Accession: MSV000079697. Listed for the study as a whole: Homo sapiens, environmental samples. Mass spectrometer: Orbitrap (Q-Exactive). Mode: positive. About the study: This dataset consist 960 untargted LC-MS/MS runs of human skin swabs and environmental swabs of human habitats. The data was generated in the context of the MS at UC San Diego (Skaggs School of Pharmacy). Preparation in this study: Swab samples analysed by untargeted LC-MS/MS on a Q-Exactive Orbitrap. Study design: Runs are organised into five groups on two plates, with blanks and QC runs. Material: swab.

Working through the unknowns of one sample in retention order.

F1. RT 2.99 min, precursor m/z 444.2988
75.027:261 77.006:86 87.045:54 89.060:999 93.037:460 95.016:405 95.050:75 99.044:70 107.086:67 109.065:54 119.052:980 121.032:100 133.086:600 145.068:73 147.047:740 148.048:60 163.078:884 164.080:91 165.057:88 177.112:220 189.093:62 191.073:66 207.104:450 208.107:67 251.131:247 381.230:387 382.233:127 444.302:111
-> Fragments with one fitting formula: 133.086 C6H13O3+, 109.065 C7H9O+, 107.086 C8H11+, 99.044 C5H7O2+, 95.050 C6H7O+, 89.060 C4H9O2+, 87.045 C4H7O2+. Often a marker: 133.086 (polyethylene glycol unit), 89.060 (polyethylene glycol unit); isomers are possible. Formula: undetermined. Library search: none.

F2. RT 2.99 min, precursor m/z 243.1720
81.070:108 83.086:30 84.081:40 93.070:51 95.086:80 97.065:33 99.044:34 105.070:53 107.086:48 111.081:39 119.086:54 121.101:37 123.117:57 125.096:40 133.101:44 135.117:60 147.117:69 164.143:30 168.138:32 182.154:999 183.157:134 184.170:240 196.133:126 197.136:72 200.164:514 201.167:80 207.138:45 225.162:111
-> Best ion formula, uncertain: C15H24NaO+. Another ion of the same compound would help confirm this. Some main peaks are unassigned, so the spectrum may be mixed.

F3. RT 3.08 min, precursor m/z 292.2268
81.070:50[C6H9+] 91.055:493[C7H7+] 93.070:64[C7H9+] 95.049:46[C6H7O+] 95.086:62[C7H11+] 97.065:47[C6H9O+] 99.044:61[C5H7O2+] 105.070:61[C8H9+] 107.086:89[C8H11+] 109.065:47[C7H9O+] 109.101:53[C8H13+] 111.044:49[C6H7O2+] 119.086:65[C9H11+] 121.101:50[C9H13+] 123.081:66 125.060:64[C7H9O2+] 125.096:84[C8H13O+] 133.101:49[C10H13+] 135.080:54[C9H11O+] 145.101:51[C11H13+] 149.096:54[C10H13O+] 163.112:47[C11H15O+] 200.164:261[C11H22NO2+ (C7H8 lost)] 201.112:51 209.117:52 257.154:60 275.164:67 292.227:999[C18H30NO2+ precursor]
-> Likely formula C18H30NO2 ([M]+, ion C18H30NO2+).
Possible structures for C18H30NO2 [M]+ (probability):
- C[N+](C)(CCCCCCCCC(=O)O)Cc1ccccc1 (in silico) (0.19)
- none of these (0.81)

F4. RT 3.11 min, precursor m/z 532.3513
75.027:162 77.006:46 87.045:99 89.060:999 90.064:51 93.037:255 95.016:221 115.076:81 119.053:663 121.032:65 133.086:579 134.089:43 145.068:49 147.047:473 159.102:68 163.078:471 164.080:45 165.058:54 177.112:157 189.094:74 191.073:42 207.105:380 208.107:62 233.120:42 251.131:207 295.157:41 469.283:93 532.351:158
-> Fragments with one fitting formula: 159.102 C8H15O3+, 133.086 C6H13O3+, 115.076 C6H11O2+, 89.060 C4H9O2+, 87.045 C4H7O2+. Often a marker: 133.086 (polyethylene glycol unit), 89.060 (polyethylene glycol unit); isomers are possible. Formula: undetermined. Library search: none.

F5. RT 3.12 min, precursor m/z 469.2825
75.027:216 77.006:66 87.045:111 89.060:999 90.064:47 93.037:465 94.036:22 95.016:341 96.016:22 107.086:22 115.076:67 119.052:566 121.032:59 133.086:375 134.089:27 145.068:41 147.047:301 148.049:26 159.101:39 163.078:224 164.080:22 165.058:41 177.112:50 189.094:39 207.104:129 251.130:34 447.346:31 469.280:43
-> Fragments with one fitting formula: 133.086 C6H13O3+, 115.076 C6H11O2+, 89.060 C4H9O2+, 87.045 C4H7O2+. Often a marker: 133.086 (polyethylene glycol unit), 89.060 (polyethylene glycol unit); isomers are possible. Candidate ion formulas, none certain: C22H45O8S+, score 0.11. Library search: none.

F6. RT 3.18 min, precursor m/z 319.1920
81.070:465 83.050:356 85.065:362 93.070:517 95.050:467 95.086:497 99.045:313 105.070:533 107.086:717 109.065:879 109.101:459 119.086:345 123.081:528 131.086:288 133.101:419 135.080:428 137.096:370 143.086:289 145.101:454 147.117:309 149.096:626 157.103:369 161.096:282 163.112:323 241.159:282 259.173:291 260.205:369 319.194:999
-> Fragments with one fitting formula: 163.112 C11H15O+, 149.096 C10H13O+, 147.117 C11H15+, 145.101 C11H13+, 143.086 C11H11+, 137.096 C9H13O+, 135.080 C9H11O+, 133.101 C10H13+, 131.086 C10H11+, 119.086 C9H11+, 109.101 C8H13+, 109.065 C7H9O+, 107.086 C8H11+, 105.070 C8H9+, 99.045 C5H7O2+, 95.086 C7H11+, 95.050 C6H7O+, 93.070 C7H9+, 85.065 C5H9O+, 83.050 C5H7O+, 81.070 C6H9+. Formula: undetermined. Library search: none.

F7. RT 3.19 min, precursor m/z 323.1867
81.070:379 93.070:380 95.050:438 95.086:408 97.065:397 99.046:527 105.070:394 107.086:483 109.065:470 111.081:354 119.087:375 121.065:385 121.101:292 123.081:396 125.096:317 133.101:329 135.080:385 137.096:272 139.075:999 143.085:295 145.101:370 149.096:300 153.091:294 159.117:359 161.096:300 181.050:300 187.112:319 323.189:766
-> Fragments with one fitting formula: 159.117 C12H15+, 149.096 C10H13O+, 145.101 C11H13+, 143.085 C11H11+, 137.096 C9H13O+, 135.080 C9H11O+, 133.101 C10H13+, 125.096 C8H13O+, 121.101 C9H13+, 121.065 C8H9O+, 111.081 C7H11O+, 109.065 C7H9O+, 107.086 C8H11+, 105.070 C8H9+, 97.065 C6H9O+, 95.086 C7H11+, 95.050 C6H7O+, 93.070 C7H9+, 81.070 C6H9+. Formula: undetermined. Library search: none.

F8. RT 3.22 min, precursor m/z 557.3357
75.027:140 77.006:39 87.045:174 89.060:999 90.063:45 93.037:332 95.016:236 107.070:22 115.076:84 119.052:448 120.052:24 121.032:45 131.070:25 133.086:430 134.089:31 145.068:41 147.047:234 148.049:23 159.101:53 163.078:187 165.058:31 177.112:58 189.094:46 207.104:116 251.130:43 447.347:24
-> Fragments with one fitting formula: 133.086 C6H13O3+, 115.076 C6H11O2+, 89.060 C4H9O2+, 87.045 C4H7O2+. Often a marker: 133.086 (polyethylene glycol unit), 89.060 (polyethylene glycol unit); isomers are possible. Formula: undetermined. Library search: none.

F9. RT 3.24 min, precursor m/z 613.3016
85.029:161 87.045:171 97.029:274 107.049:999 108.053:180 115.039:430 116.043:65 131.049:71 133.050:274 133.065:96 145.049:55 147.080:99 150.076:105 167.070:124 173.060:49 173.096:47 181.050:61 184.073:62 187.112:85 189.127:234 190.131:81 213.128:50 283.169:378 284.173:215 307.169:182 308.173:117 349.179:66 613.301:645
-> Fragments with one fitting formula: 133.050 C5H9O4+, 115.039 C5H7O3+, 107.049 C7H7O+, 97.029 C5H5O2+, 87.045 C4H7O2+, 85.029 C4H5O2+. Formula: undetermined. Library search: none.

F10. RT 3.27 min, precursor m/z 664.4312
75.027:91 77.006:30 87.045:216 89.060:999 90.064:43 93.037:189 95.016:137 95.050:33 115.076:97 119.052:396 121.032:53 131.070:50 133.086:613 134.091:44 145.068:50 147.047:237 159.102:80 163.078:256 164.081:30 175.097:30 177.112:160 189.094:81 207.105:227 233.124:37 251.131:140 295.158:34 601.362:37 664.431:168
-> Fragments with one fitting formula: 159.102 C8H15O3+, 133.086 C6H13O3+, 115.076 C6H11O2+, 89.060 C4H9O2+, 87.045 C4H7O2+. Often a marker: 133.086 (polyethylene glycol unit), 89.060 (polyethylene glycol unit); isomers are possible. Formula: undetermined. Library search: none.

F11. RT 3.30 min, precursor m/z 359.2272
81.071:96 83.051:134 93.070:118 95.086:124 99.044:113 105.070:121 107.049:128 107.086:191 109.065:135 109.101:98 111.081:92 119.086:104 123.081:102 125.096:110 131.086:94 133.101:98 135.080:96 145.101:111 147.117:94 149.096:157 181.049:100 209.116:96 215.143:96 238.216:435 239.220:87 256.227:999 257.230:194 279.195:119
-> Fragments with one fitting formula: 149.096 C10H13O+, 147.117 C11H15+, 145.101 C11H13+, 135.080 C9H11O+, 133.101 C10H13+, 131.086 C10H11+, 125.096 C8H13O+, 119.086 C9H11+, 111.081 C7H11O+, 109.101 C8H13+, 109.065 C7H9O+, 107.086 C8H11+, 107.049 C7H7O+, 105.070 C8H9+, 99.044 C5H7O2+, 95.086 C7H11+, 93.070 C7H9+. Formula: undetermined. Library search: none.

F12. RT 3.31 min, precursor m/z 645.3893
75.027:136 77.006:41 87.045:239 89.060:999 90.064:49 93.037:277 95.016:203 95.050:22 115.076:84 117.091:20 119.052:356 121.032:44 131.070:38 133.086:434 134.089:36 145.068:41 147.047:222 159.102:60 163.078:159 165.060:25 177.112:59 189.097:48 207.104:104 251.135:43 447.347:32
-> Fragments with one fitting formula: 159.102 C8H15O3+, 133.086 C6H13O3+, 115.076 C6H11O2+, 89.060 C4H9O2+, 87.045 C4H7O2+. Often a marker: 133.086 (polyethylene glycol unit), 89.060 (polyethylene glycol unit); isomers are possible. Formula: undetermined. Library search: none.

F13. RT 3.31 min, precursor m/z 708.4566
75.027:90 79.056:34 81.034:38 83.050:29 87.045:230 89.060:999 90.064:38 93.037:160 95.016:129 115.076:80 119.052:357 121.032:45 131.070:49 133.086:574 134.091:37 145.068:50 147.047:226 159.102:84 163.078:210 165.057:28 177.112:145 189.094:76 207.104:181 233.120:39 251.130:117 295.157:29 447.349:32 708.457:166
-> Fragments with one fitting formula: 159.102 C8H15O3+, 133.086 C6H13O3+, 115.076 C6H11O2+, 89.060 C4H9O2+, 87.045 C4H7O2+. Often a marker: 133.086 (polyethylene glycol unit), 89.060 (polyethylene glycol unit); isomers are possible. Formula: undetermined. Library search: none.

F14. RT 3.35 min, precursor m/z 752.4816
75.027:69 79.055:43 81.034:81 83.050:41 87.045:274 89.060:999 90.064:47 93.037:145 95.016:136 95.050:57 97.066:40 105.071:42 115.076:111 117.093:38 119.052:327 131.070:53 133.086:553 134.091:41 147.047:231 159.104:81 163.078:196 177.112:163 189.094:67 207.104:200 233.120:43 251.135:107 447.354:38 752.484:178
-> Fragments with one fitting formula: 133.086 C6H13O3+, 131.070 C6H11O3+, 115.076 C6H11O2+, 95.050 C6H7O+, 89.060 C4H9O2+, 87.045 C4H7O2+, 81.034 C5H5O+. Often a marker: 133.086 (polyethylene glycol unit), 89.060 (polyethylene glycol unit); isomers are possible. Formula: undetermined. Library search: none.

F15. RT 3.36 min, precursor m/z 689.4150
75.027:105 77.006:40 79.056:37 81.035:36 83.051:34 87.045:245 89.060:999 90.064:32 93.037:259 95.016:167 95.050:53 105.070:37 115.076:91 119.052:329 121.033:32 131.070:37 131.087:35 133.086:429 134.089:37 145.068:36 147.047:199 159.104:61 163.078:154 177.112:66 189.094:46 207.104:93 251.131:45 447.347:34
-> Fragments with one fitting formula: 133.086 C6H13O3+, 115.076 C6H11O2+, 95.050 C6H7O+, 89.060 C4H9O2+, 87.045 C4H7O2+. Often a marker: 133.086 (polyethylene glycol unit), 89.060 (polyethylene glycol unit); isomers are possible. Formula: undetermined. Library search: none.

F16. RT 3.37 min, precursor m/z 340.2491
81.070:518[C6H9+] 84.081:225[C5H10N+] 93.070:211[C7H9+] 95.050:164[C6H7O+] 95.086:230[C7H11+] 99.046:194 101.061:140 105.070:189[C8H9+] 107.086:248[C8H11+] 109.065:199[C7H9O+] 119.086:167[C9H11+] 123.081:159 123.117:999[C9H15+] 131.086:137[C10H11+] 133.101:166[C10H13+] 135.081:224[C9H11O+] 137.060:207[C8H9O2+] 139.075:169[C8H11O2+] 140.143:541[C9H18N+] 145.101:139[C11H13+] 147.117:141[C11H15+] 149.096:163[C10H13O+] 153.091:133[C9H13O2+] 157.101:157[C12H13+] 175.112:139[C12H15O+] 193.125:142 195.102:155[C11H15O3+] 259.173:140
-> Likely formula C19H33NO4 ([M+H]+, ion C19H34NO4+).

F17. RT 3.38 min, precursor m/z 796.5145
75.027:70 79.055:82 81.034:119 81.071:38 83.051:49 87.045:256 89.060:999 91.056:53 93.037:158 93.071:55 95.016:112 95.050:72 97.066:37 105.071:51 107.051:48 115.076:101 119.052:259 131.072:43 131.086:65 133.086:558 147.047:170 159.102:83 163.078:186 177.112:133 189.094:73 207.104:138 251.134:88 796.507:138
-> Fragments with one fitting formula: 159.102 C8H15O3+, 133.086 C6H13O3+, 131.086 C10H11+, 115.076 C6H11O2+, 95.050 C6H7O+, 89.060 C4H9O2+, 87.045 C4H7O2+, 81.034 C5H5O+, 79.055 C6H7+. Often a marker: 133.086 (polyethylene glycol unit), 89.060 (polyethylene glycol unit); isomers are possible. Formula: undetermined. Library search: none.

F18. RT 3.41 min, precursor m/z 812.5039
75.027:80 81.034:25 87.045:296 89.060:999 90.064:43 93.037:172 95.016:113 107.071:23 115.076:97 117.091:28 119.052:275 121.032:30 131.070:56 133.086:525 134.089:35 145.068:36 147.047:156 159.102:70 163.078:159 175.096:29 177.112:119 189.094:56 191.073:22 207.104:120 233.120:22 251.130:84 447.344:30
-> Fragments with one fitting formula: 159.102 C8H15O3+, 133.086 C6H13O3+, 131.070 C6H11O3+, 115.076 C6H11O2+, 89.060 C4H9O2+, 87.045 C4H7O2+. Often a marker: 133.086 (polyethylene glycol unit), 89.060 (polyethylene glycol unit); isomers are possible. Formula: undetermined. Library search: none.

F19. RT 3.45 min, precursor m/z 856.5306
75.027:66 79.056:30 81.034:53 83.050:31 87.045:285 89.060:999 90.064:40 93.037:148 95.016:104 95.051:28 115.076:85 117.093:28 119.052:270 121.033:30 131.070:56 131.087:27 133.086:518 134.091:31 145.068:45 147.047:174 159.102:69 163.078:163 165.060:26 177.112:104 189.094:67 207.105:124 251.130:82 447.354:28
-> Fragments with one fitting formula: 159.102 C8H15O3+, 133.086 C6H13O3+, 131.070 C6H11O3+, 115.076 C6H11O2+, 89.060 C4H9O2+, 87.045 C4H7O2+, 81.034 C5H5O+. Often a marker: 133.086 (polyethylene glycol unit), 89.060 (polyethylene glycol unit); isomers are possible. Formula: undetermined. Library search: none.
